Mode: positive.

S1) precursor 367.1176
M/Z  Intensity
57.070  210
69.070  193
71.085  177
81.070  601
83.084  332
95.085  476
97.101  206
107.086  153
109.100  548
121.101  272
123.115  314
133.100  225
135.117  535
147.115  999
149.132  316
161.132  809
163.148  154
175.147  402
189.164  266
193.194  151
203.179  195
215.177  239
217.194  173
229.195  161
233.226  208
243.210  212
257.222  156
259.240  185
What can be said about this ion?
Small ions: 161.132 C12H17+, 149.132 C11H17+, 135.117 C10H15+, 133.100 C10H13+, 121.101 C9H13+, 95.085 C7H11+, 83.084 C6H11+, 81.070 C6H9+. Elutes at 26.2 min.

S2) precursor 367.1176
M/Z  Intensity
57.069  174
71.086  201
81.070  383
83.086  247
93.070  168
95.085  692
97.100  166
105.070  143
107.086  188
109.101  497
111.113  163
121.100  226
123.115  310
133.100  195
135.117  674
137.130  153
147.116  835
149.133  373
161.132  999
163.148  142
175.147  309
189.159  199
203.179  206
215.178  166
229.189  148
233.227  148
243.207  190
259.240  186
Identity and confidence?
Tentative formulas, best first: C21H19O6+ (76% of fragment height); C13H23N2O8S+ (80% of fragment height). If C21H19O6+: main product ions: 121.100 C9H13+, 95.085 C7H11+, 83.086 C6H11+, 81.070 C6H9+. Elutes at 25.6 min.

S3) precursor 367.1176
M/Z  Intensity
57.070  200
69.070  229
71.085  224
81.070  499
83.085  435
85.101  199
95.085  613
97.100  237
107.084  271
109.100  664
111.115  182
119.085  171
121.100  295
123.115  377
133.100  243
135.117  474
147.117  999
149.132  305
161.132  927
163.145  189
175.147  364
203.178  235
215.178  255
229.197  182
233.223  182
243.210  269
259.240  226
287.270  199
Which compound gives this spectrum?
Tentative formulas, best first: C21H19O6+ (75% of fragment height); C22H23OS2+ (79% of fragment height). If C21H19O6+: fragments: 95.085 C7H11+, 83.085 C6H11+, 81.070 C6H9+. Elutes at 26.1 min.

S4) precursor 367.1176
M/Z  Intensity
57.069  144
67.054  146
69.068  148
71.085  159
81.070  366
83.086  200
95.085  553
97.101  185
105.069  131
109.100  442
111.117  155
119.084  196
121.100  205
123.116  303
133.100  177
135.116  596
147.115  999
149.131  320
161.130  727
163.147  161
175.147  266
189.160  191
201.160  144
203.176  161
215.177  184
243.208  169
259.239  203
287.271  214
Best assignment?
Small ions: 135.116 C10H15+, 133.100 C10H13+, 123.116 C9H15+, 109.100 C8H13+, 97.101 C7H13+, 95.085 C7H11+, 83.086 C6H11+, 81.070 C6H9+. Elutes at 25.5 min.

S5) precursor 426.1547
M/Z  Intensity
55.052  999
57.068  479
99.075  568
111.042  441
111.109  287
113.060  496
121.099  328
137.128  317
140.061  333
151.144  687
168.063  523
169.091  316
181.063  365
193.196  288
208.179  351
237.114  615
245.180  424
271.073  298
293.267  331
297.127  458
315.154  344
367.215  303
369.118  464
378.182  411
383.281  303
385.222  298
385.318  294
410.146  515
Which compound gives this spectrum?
Small ions: 113.060 C6H9O2+. Elutes at 25.7 min.

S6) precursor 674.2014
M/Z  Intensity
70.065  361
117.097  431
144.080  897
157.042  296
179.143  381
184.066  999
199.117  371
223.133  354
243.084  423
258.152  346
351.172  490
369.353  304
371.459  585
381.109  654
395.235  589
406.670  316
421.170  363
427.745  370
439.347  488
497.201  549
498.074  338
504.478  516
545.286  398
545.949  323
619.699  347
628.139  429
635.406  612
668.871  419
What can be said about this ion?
Small ions: 144.080 C10H10N+, 70.065 C4H8N+. Elutes at 26.0 min.

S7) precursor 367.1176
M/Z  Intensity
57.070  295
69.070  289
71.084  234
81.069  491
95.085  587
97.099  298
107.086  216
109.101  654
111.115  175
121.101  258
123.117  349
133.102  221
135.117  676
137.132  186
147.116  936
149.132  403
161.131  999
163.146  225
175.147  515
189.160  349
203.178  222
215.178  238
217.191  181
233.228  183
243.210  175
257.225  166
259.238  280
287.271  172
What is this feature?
Small ions: 149.132 C11H17+, 147.116 C11H15+, 135.117 C10H15+, 123.117 C9H15+, 109.101 C8H13+, 95.085 C7H11+, 81.069 C6H9+, 57.070 C4H9+. Elutes at 25.8 min.

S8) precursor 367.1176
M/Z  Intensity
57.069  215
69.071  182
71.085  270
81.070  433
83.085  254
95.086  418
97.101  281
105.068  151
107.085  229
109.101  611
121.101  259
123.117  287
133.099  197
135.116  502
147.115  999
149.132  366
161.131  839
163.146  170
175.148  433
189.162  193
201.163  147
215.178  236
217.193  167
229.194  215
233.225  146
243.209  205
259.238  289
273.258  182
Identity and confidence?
Tentative formulas, best first: C21H19O6+ (76% of fragment height). If C21H19O6+: main product ions: 121.101 C9H13+, 95.086 C7H11+, 81.070 C6H9+, 71.085 C5H11+. Elutes at 26.2 min.

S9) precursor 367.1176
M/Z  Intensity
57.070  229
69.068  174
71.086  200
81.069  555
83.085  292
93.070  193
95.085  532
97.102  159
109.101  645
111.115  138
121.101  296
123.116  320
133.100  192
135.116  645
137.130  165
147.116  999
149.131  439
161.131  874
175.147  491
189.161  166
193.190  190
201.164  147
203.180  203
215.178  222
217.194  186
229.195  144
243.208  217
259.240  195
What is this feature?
Small ions: 149.131 C11H17+, 147.116 C11H15+, 135.116 C10H15+, 121.101 C9H13+, 109.101 C8H13+, 95.085 C7H11+, 83.085 C6H11+, 81.069 C6H9+. Elutes at 25.7 min.

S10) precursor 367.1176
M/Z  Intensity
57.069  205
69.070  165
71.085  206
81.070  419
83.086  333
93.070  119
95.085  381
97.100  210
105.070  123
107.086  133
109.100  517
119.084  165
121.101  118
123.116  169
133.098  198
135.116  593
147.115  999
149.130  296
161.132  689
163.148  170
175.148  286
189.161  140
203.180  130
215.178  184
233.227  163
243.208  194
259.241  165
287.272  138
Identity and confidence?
Small ions: 161.132 C12H17+, 135.116 C10H15+, 109.100 C8H13+, 97.100 C7H13+, 95.085 C7H11+, 83.086 C6H11+, 81.070 C6H9+, 71.085 C5H11+. Elutes at 25.8 min.

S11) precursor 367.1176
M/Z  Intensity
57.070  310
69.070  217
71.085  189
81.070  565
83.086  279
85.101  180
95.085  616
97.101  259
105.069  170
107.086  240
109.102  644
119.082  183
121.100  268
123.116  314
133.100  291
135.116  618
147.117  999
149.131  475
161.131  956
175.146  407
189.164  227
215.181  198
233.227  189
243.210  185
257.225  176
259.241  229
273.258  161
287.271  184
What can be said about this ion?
Small ions: 149.131 C11H17+, 147.117 C11H15+, 135.116 C10H15+, 123.116 C9H15+, 109.102 C8H13+, 95.085 C7H11+, 81.070 C6H9+, 57.070 C4H9+. Elutes at 26.0 min.

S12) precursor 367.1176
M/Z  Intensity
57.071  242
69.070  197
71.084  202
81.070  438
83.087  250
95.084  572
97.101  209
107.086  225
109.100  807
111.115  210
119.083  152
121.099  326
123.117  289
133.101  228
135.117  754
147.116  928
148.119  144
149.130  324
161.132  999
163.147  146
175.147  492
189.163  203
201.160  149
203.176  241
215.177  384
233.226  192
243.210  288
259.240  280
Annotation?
Small ions: 161.132 C12H17+, 147.116 C11H15+, 135.117 C10H15+, 133.101 C10H13+, 123.117 C9H15+, 109.100 C8H13+, 107.086 C8H11+, 81.070 C6H9+. Tentative formulas, best first: C21H19O6+ (62% of fragment height). Elutes at 26.1 min.

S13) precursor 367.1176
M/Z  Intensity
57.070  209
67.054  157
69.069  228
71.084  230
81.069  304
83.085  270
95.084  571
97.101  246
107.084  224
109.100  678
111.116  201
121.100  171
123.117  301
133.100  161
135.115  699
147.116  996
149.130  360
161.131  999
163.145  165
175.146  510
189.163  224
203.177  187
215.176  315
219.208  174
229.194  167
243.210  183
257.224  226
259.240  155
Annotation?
Small ions: 147.116 C11H15+, 123.117 C9H15+, 109.100 C8H13+, 97.101 C7H13+, 83.085 C6H11+, 81.069 C6H9+, 69.069 C5H9+, 57.070 C4H9+. Elutes at 25.7 min.

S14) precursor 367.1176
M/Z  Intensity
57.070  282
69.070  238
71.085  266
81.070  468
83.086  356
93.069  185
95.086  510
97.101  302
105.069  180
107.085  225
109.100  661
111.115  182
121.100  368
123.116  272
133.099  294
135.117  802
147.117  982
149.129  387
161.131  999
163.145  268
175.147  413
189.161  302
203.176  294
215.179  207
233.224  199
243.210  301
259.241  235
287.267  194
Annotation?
Small ions: 161.131 C12H17+, 147.117 C11H15+, 135.117 C10H15+, 121.100 C9H13+, 97.101 C7H13+, 95.086 C7H11+, 83.086 C6H11+, 81.070 C6H9+. Elutes at 25.4 min.

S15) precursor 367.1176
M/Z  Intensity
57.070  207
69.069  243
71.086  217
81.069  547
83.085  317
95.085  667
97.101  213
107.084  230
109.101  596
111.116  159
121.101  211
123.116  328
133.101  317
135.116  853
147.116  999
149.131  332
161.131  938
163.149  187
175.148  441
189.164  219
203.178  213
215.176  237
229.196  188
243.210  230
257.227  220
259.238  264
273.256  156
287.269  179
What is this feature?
Small ions: 149.131 C11H17+, 147.116 C11H15+, 135.116 C10H15+, 133.101 C10H13+, 123.116 C9H15+, 109.101 C8H13+, 95.085 C7H11+, 81.069 C6H9+. Elutes at 25.9 min.

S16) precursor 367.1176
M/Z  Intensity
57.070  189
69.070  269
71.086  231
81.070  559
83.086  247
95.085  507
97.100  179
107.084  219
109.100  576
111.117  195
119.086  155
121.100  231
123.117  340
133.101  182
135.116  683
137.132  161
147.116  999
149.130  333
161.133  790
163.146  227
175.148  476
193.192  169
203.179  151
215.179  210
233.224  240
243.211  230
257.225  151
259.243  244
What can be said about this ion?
Tentative formulas, best first: C21H19O6+ (71% of fragment height). Top candidate: [M+H]+ of C21H18O6. If C21H19O6+: peaks explained: 121.100 C9H13+, 95.085 C7H11+, 83.086 C6H11+, 81.070 C6H9+, 71.086 C5H11+, 69.070 C5H9+. Elutes at 26.0 min.

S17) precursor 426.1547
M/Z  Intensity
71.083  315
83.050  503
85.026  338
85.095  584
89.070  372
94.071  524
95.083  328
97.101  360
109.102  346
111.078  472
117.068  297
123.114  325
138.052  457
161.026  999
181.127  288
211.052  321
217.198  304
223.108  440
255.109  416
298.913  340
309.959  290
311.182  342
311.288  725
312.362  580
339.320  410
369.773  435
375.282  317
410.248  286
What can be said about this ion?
Small ions: 97.101 C7H13+, 89.070 C3H9N2O+, 83.050 C5H7O+. Elutes at 25.8 min.

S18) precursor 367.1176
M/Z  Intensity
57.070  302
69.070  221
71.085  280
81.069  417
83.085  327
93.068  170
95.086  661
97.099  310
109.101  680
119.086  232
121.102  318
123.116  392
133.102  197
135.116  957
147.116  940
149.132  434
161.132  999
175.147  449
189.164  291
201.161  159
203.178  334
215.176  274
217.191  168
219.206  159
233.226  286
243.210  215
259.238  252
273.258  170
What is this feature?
Small ions: 161.132 C12H17+, 149.132 C11H17+, 147.116 C11H15+, 135.116 C10H15+, 123.116 C9H15+, 109.101 C8H13+, 83.085 C6H11+, 81.069 C6H9+. Tentative formulas, best first: C21H19O6+ (65% of fragment height). Elutes at 25.5 min.

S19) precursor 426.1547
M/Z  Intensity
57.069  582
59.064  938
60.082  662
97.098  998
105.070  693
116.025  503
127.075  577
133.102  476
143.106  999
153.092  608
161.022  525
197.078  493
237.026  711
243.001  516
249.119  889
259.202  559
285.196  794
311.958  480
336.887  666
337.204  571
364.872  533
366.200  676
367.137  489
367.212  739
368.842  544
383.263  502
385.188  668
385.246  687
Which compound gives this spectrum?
Assigned ions: 153.092 C9H13O2+, 143.106 C8H15O2+, 127.075 C7H11O2+, 105.070 C8H9+, 57.069 C4H9+. Tentative composition C23H24NO7+. Some main peaks are unassigned, so the spectrum may be mixed. Elutes at 26.3 min.

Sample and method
Organism: Homo sapiens
Instrument: 6520 Quadrupole Time-of-Flight LC/MS
Study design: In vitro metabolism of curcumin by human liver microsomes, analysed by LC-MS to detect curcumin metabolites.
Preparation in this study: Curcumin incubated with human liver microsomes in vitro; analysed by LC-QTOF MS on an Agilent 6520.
Run details: setting: in vitro incubation; treatment: curcumin; material: human liver microsomes
Title: curcumin metabolite by human liver microsomes in vitro
